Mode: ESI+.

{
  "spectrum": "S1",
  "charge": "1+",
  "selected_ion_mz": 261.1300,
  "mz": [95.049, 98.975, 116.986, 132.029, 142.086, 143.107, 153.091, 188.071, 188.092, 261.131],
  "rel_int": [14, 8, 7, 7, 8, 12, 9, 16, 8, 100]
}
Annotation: Small ions: 95.049 C6H7O+. Elutes at 77 s.

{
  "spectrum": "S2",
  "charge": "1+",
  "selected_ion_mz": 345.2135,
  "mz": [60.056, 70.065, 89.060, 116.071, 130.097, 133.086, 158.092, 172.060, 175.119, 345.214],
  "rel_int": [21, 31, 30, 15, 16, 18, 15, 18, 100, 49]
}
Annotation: Ion C15H29N4O5+, likely [M+H]+ of C15H28N4O5; structure open. This scan alone may not settle the call. Elutes at 77 s.
Peaks:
- 70.065 C4H8N+
- 89.060 C4H9O2+
- 116.071 C5H10NO2+
- 130.097 C5H12N3O+
- 133.086 C6H13O3+
- 158.092 C6H12N3O2+ (loss of C9H17NO3)
- 172.060 C7H10NO4+ (loss of C8H19N3O)
- 175.119 C6H15N4O2+ (loss of C9H14O3)
- 345.214 precursor
Chance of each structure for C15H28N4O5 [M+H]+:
- Val-Gln-Val, CC(C)C(N)C(=O)NC(CCC(N)=O)C(=O)NC(C(=O)O)C(C)C: 39%
- Val-Val-Gln, CC(C)C(N)C(=O)NC(C(=O)NC(CCC(N)=O)C(=O)O)C(C)C: 4%
- not listed: 57%

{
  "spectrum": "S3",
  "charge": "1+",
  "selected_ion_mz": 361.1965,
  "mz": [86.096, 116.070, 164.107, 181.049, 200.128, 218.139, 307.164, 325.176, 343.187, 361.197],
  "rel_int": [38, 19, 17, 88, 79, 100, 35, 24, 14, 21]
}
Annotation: Ion C16H29N2O7+, likely [M+H]+ of C16H28N2O7; structure open. Likely class: Carboxylic acids and derivatives. This scan alone may not settle the call. Elutes at 79 s.
Peaks:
- 86.096 C5H12N+
- 116.070 C5H10NO2+
- 164.107 C10H14NO+ (loss of C6H15NO6)
- 181.049 C9H9O4+ (loss of C7H20N2O3)
- 200.128 C10H18NO3+ (loss of C6H11NO4)
- 218.139 C10H20NO4+ (loss of C6H9NO3)
- 307.164 C16H23N2O4+ (loss of 3 H2O)
- 325.176 C16H25N2O5+ (loss of 2 H2O)
- 343.187 C16H27N2O6+ (loss of H2O)
- 361.197 precursor

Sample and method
Source given for the study: environmental samples
Acquired on: Q Exactive
Preparation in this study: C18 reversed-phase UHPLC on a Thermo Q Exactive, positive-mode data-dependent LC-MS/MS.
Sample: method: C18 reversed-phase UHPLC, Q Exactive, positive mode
Dataset: EMP 500 Metabolomics
Accession: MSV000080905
